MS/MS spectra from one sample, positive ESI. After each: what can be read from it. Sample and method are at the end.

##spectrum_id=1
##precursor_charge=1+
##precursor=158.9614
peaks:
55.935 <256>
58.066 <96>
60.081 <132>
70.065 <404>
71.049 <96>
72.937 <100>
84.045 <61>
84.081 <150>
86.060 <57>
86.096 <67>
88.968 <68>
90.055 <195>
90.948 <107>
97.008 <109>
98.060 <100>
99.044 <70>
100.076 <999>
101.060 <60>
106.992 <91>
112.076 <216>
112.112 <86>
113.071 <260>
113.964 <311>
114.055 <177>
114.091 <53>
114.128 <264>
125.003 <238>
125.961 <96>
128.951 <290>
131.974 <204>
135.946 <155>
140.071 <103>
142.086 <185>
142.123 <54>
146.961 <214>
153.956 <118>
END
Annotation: Reads as iron adduct ion (FeC3H5NO3+). A better scan would help confirm this. Confidence 0.95. Retention 0.7 min.

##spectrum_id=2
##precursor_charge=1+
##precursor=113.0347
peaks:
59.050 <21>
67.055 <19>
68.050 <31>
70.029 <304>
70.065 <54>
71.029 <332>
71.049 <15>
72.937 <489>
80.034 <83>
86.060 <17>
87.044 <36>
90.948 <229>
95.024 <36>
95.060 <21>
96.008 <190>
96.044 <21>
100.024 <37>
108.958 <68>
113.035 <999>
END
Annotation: The ion is C4H5N2O2+. Retention 0.7 min.

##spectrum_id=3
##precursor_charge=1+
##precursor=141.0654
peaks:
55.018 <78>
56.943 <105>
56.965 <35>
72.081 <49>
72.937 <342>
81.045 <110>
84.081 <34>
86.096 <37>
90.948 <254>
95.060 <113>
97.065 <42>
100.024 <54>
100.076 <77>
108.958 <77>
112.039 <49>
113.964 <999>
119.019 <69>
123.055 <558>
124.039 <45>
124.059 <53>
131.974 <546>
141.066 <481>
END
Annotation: C6H9N2O2+; most likely C6H8N2O2 as [M+H]+. No structure assigned. Much of the strong signal is not assigned to this ion. Retention 0.7 min.

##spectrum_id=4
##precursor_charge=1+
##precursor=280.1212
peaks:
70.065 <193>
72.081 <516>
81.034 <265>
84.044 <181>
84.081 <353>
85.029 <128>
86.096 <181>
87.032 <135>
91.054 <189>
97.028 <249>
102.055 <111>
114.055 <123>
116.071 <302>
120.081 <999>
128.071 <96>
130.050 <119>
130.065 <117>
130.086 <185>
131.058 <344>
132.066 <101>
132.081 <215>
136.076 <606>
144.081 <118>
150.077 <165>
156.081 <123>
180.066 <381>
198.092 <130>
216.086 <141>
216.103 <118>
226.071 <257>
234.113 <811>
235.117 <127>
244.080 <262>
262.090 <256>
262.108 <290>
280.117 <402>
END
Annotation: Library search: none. Formula: undetermined. Fragments with one fitting formula: 156.081 C11H10N+, 144.081 C10H10N+, 132.081 C9H10N+, 132.066 C5H10NO3+, 130.065 C9H8N+, 130.050 C5H8NO3+, 120.081 C8H10N+, 116.071 C5H10NO2+, 114.055 C5H8NO2+, 102.055 C4H8NO2+, 91.054 C7H7+, 86.096 C5H12N+, 85.029 C4H5O2+, 84.081 C5H10N+, 84.044 C4H6NO+, 72.081 C4H10N+, 70.065 C4H8N+. Retention 0.6 min.

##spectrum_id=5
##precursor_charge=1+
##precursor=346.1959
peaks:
60.045 <39>
70.065 <83> C4H8N+
72.081 <420> C4H10N+
74.060 <58> C3H8NO+
84.044 <49> C4H6NO+
84.081 <133> C5H10N+
86.096 <999> C5H12N+
87.055 <38>
87.100 <42>
116.071 <62> C5H10NO2+
120.081 <71> C8H10N+
129.102 <76> C6H13N2O+
130.050 <48> C5H8NO3+
130.087 <42> C6H12NO2+
136.062 <39>
147.113 <30>
148.061 <83> C5H10NO4+ (loss of C10H18N2O2)
150.091 <67> C9H12NO+ (loss of C6H16N2O5)
166.086 <71> C9H12NO2+ (loss of C6H16N2O4)
173.129 <304> C8H17N2O2+ (loss of C7H11NO4)
183.113 <42> C9H15N2O2+ (loss of C6H13NO4)
185.165 <456> C10H21N2O+ (loss of C5H7NO5)
186.113 <177> C9H16NO3+ (loss of C6H12N2O3)
186.168 <52>
187.144 <81> C9H19N2O2+ (loss of C6H9NO4)
200.140 <69> C9H18N3O2+ (loss of C6H10O4)
201.124 <162> C9H17N2O3+ (loss of C6H11NO3)
204.123 <34>
213.160 <161> C11H21N2O2+ (loss of C4H7NO4)
215.139 <41> C10H19N2O3+ (loss of C5H9NO3)
233.117 <31>
293.149 <122> C15H21N2O4+ (loss of 2 H2O + NH3)
303.107 <31>
311.159 <88> C15H23N2O5+ (loss of H2O + NH3)
329.179 <48>
END
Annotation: C15H28N3O6+; most likely C15H27N3O6 as [M+H]+. No structure assigned. Confidence 0.94. Retention 0.6 min.
Possible structures for C15H27N3O6 [M+H]+ (probability): Val-Leu-Asp, CC(C)CC(NC(=O)C(N)C(C)C)C(=O)NC(CC(=O)O)C(=O)O: 0.11; Val-Ile-Asp, CCC(C)C(NC(=O)C(N)C(C)C)C(=O)NC(CC(=O)O)C(=O)O: 0.05; Leu-Val-Asp, CC(C)CC(N)C(=O)NC(C(=O)NC(CC(=O)O)C(=O)O)C(C)C: 0.03; not listed: 0.81

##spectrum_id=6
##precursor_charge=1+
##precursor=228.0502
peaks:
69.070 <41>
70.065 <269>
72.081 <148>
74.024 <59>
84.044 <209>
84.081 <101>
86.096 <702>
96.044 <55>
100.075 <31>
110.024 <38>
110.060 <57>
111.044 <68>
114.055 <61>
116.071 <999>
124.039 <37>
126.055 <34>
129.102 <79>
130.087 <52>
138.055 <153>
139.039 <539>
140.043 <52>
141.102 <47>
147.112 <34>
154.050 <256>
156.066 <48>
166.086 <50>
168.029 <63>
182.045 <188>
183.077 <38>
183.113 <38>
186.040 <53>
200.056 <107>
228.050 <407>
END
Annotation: The ion is C9H10NO6+. Retention 0.7 min.

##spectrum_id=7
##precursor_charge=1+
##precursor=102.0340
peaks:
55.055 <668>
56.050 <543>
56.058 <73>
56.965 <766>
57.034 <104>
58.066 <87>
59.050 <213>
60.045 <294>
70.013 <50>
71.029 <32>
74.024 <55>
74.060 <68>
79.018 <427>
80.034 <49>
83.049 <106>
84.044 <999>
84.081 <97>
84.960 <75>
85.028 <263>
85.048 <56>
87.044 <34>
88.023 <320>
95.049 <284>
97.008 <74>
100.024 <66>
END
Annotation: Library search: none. Formula: undetermined. Retention 0.6 min.

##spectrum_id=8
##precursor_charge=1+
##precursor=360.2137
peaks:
69.070 <31>
70.065 <86> C4H8N+
72.081 <364> C4H10N+
84.044 <33>
84.081 <119> C5H10N+
85.028 <48> C4H5O2+
86.096 <999> C5H12N+
87.100 <57>
129.102 <136> C6H13N2O+
130.050 <54> C5H8NO3+
130.086 <34>
136.064 <36>
145.050 <36>
148.061 <154> C5H10NO4+
185.165 <563> C10H21N2O+ (loss of C6H9NO5)
186.171 <71>
187.147 <32>
199.184 <32>
213.160 <267> C11H21N2O2+ (loss of C5H9NO4)
214.164 <37>
247.129 <69> C10H19N2O5+ (loss of C6H11NO)
261.148 <32>
END
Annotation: [M+H]+ of C16H29N3O6; a weak lead is Leu-Val-Glu, CC(C)CC(N)C(=O)NC(C(=O)NC(CCC(=O)O)C(=O)O)C(C)C or something close to it. Class: Polypeptides. Confidence 0.51. Retention 0.7 min.
Possible structures for C16H29N3O6 [M+H]+ (probability): Leu-Val-Glu, CC(C)CC(N)C(=O)NC(C(=O)NC(CCC(=O)O)C(=O)O)C(C)C: 0.08; Val-Leu-Glu, CC(C)CC(NC(=O)C(N)C(C)C)C(=O)NC(CCC(=O)O)C(=O)O: 0.06; not listed: 0.86

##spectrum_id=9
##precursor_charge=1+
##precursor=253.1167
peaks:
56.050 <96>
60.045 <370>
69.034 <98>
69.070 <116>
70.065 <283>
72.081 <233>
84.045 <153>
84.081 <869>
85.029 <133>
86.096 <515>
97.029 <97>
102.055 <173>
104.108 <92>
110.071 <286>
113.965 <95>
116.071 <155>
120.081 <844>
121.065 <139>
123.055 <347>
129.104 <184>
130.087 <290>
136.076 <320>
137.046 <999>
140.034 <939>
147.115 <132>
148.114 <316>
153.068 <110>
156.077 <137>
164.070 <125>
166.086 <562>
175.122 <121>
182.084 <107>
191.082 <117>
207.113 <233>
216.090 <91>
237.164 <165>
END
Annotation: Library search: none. Formula: undetermined. Precursor loses CH2O2 to 207.113. Fragments with one fitting formula: 140.034 C6H6NO3+, 120.081 C8H10N+, 116.071 C5H10NO2+, 104.108 C5H14NO+, 102.055 C4H8NO2+, 97.029 C5H5O2+, 86.096 C5H12N+, 85.029 C4H5O2+, 84.081 C5H10N+, 84.045 C4H6NO+, 72.081 C4H10N+, 70.065 C4H8N+, 69.070 C5H9+, 69.034 C4H5O+, 60.045 C2H6NO+, 56.050 C3H6N+. Retention 0.7 min.

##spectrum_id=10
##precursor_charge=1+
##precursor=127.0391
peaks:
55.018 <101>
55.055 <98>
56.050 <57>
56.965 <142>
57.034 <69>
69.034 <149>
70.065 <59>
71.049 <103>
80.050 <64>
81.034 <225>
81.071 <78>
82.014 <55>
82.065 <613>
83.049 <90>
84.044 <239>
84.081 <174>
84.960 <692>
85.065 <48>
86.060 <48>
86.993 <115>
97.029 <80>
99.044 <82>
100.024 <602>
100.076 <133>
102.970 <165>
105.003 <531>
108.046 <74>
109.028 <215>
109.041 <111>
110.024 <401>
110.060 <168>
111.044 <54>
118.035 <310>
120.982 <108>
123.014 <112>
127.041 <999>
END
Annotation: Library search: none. Formula: undetermined. Precursor loses H2O to 109.028, CO to 99.044, CO2 to 83.049, CH2O2 to 81.034. Fragments with one fitting formula: 57.034 C3H5O+, 55.055 C4H7+, 55.018 C3H3O+. Retention 0.7 min.

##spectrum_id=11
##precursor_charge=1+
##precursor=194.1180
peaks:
56.050 <76> C3H6N+ (loss of C8H10O2)
58.066 <165> C3H8N+ (loss of C8H8O2)
69.070 <182> C5H9+ (loss of C6H7NO2)
70.065 <241> C4H8N+ (loss of C7H8O2)
72.081 <174> C4H10N+ (loss of C7H6O2)
74.060 <71> C3H8NO+ (loss of C8H8O)
80.050 <67> C5H6N+ (loss of C6H10O2)
84.044 <218> C4H6NO+ (loss of C7H10O)
84.081 <673> C5H10N+ (loss of C6H6O2)
86.096 <575> C5H12N+ (loss of C6H4O2)
96.044 <151> C5H6NO+ (loss of C6H10O)
97.029 <55> C5H5O2+ (loss of C6H11N)
110.060 <112> C6H8NO+ (loss of C5H8O)
110.071 <93>
116.072 <60> C5H10NO2+ (loss of C6H6)
120.081 <111> C8H10N+ (loss of C3H6O2)
124.076 <66> C7H10NO+ (loss of C4H6O)
126.022 <75>
129.102 <322>
130.087 <152> C6H12NO2+ (loss of C5H4)
135.044 <463> C8H7O2+ (loss of C3H9N)
136.078 <104>
144.998 <82>
147.115 <64>
150.055 <67> C8H8NO2+ (loss of C3H8)
150.093 <100>
152.072 <61>
165.065 <105>
168.102 <71> C9H14NO2+ (loss of C2H2)
172.995 <127>
175.119 <92>
176.093 <74>
177.057 <101>
178.089 <128>
181.059 <127>
194.118 <999> precursor
END
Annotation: The ion is C11H16NO2+. A better scan would help confirm this. Confidence 0.95. Retention 0.6 min.

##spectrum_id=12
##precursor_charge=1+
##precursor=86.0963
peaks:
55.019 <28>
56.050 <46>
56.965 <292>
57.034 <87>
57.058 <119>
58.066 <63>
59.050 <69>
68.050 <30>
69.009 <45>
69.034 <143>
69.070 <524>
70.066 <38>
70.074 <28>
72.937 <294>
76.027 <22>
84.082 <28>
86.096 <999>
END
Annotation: C5H12N+; most likely C5H11N as [M+H]+. No structure assigned. Retention 0.6 min.

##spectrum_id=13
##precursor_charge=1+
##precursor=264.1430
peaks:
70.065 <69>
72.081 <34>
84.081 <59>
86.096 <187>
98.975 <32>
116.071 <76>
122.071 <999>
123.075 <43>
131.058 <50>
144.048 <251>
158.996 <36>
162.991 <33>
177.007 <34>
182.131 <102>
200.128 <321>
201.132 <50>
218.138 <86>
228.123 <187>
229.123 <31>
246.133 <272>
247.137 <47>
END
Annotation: Tentative composition C11H22NO6+. Retention 0.8 min.

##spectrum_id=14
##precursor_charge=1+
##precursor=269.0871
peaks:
70.065 <79> C4H8N+ (loss of C6H5N3O5)
72.081 <52> C4H10N+ (loss of C6H3N3O5)
84.081 <131> C5H10N+ (loss of C5H3N3O5)
85.029 <34>
86.096 <81>
99.044 <34>
110.071 <172> C5H8N3+ (loss of C5H5NO5)
114.066 <36>
116.071 <32>
117.055 <44> C5H9O3+ (loss of C5H4N4O2)
120.044 <61> C7H6NO+ (loss of C3H7N3O4)
120.081 <64> C8H10N+ (loss of C2H3N3O5)
121.049 <35>
127.039 <65> C6H7O3+ (loss of C4H6N4O2)
129.102 <49>
130.087 <42>
134.027 <32>
136.078 <46>
137.046 <999> C5H5N4O+ (loss of C5H8O4)
138.057 <125>
152.059 <44>
153.041 <328> C5H5N4O2+ (loss of C5H8O3)
156.079 <57>
162.055 <41> C9H8NO2+ (loss of CH5N3O3)
211.144 <30>
224.131 <32>
224.175 <31>
END
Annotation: [M+H]+ of C10H12N4O5; a weak lead is Inosine, O=c1nc[nH]c2c1ncn2C1OC(CO)C(O)C1O or something close to it. Confidence 0.52. Retention 0.6 min.
Possible structures for C10H12N4O5 [M+H]+ (probability): Inosine, O=c1nc[nH]c2c1ncn2C1OC(CO)C(O)C1O: 0.27; O=C1N=CN=C2C1C=NN2C1OC(CO)C(O)C1O: 0.05; not listed: 0.68

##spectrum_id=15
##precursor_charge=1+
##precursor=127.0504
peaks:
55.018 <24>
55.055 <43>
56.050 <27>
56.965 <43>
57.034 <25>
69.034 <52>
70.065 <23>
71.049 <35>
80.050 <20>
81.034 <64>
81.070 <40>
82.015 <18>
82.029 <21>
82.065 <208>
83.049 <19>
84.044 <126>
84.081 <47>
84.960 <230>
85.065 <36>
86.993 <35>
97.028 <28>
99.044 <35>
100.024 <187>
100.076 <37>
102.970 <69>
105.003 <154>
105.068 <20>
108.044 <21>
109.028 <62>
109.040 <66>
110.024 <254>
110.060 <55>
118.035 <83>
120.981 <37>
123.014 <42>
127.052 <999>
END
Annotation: C5H7N2O2+; most likely C5H6N2O2 as [M+H]+. No structure assigned. Retention 0.6 min.

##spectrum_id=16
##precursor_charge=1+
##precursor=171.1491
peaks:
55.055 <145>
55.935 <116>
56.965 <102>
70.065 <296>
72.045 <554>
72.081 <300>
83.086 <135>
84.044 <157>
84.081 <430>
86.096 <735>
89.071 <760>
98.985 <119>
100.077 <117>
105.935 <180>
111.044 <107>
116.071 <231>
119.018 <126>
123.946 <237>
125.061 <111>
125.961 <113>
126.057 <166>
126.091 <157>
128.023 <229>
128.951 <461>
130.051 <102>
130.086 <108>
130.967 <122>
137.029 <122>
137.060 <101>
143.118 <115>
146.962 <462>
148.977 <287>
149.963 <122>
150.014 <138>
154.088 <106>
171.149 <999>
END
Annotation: C9H19N2O+; most likely C9H18N2O as [M+H]+. No structure assigned. Retention 0.7 min.

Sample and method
Source: Mus musculus
Acquired on: Q-Exactive
Preparation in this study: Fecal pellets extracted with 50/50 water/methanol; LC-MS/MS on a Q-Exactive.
Material: feces
Cage: 12
Latitude and longitude as deposited: 32.84 N, 117.26 W
Medium: high-fat diet
Extract: 50/50 water/methanol
Treatment: room air control
Setting: On counter
Time: collection 1
Genotype: LDLR knockout
Dose: 4 weeks
Dataset: Mouse Fecal Metabolites
